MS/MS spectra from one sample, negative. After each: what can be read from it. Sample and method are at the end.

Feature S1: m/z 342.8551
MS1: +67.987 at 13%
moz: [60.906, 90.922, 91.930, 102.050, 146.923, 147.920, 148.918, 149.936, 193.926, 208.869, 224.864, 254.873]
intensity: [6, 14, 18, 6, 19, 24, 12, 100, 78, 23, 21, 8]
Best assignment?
Likely inorganic or metal-containing ion. Observed at 1102 s. CE 21.5.

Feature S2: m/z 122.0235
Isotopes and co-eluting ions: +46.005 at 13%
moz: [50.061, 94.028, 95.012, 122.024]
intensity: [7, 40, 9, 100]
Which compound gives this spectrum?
Likely inorganic or metal-containing ion. A better scan would help confirm this. Observed at 1103 s. CE 21.5.

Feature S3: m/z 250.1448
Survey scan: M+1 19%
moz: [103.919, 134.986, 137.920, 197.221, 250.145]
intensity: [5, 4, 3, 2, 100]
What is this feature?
Likely inorganic or metal-containing ion. A better scan would help confirm this. Observed at 1101 s. CE 21.5.

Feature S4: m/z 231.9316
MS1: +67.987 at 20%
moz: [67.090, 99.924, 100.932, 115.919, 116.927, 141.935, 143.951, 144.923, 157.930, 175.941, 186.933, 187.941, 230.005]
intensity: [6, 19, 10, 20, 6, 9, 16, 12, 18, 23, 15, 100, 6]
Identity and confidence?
Likely inorganic or metal-containing ion. Observed at 1107 s. CE 21.5.

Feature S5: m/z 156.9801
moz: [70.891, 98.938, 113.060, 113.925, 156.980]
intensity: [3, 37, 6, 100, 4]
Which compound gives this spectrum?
Likely inorganic or metal-containing ion. Observed at 1102 s. CE 21.5.

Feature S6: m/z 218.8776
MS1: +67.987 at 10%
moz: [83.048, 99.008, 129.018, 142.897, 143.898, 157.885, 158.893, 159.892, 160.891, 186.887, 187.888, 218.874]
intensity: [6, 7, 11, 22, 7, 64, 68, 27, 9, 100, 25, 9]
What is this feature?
Likely inorganic or metal-containing ion. Observed at 1106 s. CE 21.5.

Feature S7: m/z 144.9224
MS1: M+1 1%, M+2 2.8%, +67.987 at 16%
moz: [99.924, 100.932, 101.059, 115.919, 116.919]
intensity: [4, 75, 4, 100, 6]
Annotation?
Likely inorganic or metal-containing ion. Observed at 1103 s. CE 21.5.

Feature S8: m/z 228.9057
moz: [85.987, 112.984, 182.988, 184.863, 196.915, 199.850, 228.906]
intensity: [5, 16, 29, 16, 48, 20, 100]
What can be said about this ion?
Likely inorganic or metal-containing ion. The spectrum may be mixed. Observed at 1106 s. CE 21.5.

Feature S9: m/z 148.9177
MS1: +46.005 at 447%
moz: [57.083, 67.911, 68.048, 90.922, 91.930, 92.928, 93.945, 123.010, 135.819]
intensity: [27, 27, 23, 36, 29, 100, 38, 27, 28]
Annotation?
Likely inorganic or metal-containing ion. Observed at 1103 s. CE 21.5.

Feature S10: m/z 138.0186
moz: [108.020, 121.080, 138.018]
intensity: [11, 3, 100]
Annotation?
Likely inorganic or metal-containing ion. A better scan would help confirm this. Observed at 1102 s. CE 21.5.

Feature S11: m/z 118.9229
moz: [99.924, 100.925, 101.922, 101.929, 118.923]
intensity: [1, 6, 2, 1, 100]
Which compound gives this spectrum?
Likely inorganic or metal-containing ion. Observed at 1103 s. CE 21.5.

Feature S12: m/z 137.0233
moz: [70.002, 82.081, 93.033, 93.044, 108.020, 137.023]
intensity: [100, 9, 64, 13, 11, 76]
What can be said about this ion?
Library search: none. No confident formula. Mass differences fit CO2 to 93.033. The spectrum may be mixed. Observed at 1107 s. CE 21.5.

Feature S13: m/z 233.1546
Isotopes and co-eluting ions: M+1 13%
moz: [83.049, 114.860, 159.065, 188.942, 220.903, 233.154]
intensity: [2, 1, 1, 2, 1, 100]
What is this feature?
Likely inorganic or metal-containing ion. A better scan would help confirm this. Observed at 1102 s. CE 21.5.

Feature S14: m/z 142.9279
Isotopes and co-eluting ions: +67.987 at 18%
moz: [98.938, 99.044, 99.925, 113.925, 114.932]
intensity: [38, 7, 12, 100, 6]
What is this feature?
Likely inorganic or metal-containing ion. Observed at 1104 s. CE 21.5.

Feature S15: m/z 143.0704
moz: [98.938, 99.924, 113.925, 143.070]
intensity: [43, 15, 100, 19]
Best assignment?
Likely inorganic or metal-containing ion. The spectrum may be mixed. Observed at 1103 s. CE 21.5.

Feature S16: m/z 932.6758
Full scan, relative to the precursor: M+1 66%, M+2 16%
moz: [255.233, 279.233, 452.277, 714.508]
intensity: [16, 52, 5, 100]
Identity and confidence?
Tentative composition C54H95NO9P-. Observed at 1105 s. CE 21.5.
Peak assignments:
  255.233 = C16H31O2-
  279.233 = C18H31O2-
  452.277 = C21H43NO7P-
  714.508 = C39H73NO8P-

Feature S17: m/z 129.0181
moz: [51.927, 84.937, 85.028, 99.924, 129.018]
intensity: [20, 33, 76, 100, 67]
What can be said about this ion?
Likely inorganic or metal-containing ion. The spectrum may be mixed. Observed at 1106 s. CE 21.5.

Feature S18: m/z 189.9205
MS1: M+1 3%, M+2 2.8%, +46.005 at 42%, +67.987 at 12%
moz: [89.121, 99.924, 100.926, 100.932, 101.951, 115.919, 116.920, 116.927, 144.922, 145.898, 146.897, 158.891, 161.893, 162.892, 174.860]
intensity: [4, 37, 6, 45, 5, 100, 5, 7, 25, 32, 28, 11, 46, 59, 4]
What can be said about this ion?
Likely inorganic or metal-containing ion. Observed at 1104 s. CE 21.5.

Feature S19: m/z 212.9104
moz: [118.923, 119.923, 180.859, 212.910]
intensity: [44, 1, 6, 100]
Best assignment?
Likely inorganic or metal-containing ion. Observed at 1102 s. CE 21.5.

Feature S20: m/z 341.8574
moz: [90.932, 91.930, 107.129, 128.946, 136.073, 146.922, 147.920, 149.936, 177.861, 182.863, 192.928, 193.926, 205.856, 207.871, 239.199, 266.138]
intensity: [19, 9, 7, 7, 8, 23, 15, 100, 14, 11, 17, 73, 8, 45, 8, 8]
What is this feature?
Likely inorganic or metal-containing ion. Observed at 1102 s. CE 21.5.

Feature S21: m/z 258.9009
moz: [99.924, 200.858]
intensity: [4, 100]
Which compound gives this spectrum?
Likely inorganic or metal-containing ion. A better scan would help confirm this. Observed at 1105 s. CE 21.5.

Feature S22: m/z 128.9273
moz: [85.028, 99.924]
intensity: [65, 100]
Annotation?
Likely inorganic or metal-containing ion. A better scan would help confirm this. The spectrum may be mixed. Observed at 1106 s. CE 21.5.

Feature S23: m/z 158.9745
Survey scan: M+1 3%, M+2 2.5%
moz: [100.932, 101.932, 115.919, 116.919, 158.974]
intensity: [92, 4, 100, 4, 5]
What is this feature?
Likely inorganic or metal-containing ion. Observed at 1108 s. CE 21.5.

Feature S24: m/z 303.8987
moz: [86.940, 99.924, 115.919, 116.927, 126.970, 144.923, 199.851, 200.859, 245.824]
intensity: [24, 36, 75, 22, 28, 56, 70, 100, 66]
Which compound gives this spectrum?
Likely inorganic or metal-containing ion. Observed at 1103 s. CE 21.5.

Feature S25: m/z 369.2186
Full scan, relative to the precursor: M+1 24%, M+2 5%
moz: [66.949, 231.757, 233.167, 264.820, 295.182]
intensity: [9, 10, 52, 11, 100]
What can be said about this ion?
Tentative composition C22H29N2O3-. Observed at 1107 s. CE 21.5.
Peak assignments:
  233.167 = C14H21N2O-
  295.182 = C19H23N2O-

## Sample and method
Source: Solanum lycopersicum
Acquired on: Thermo Q Exactive Plus Orbitrap
Sample metadata: extract: isopropanol/chloroform/methanol lipid extraction; treatment: control (no waterlogging); strain: Moneymaker; method: C30 reversed phase, negative mode; material: roots; chromatography: Reversed phase; Thermo Accucore C30 (150 x 2.1mm,2.6um)
Data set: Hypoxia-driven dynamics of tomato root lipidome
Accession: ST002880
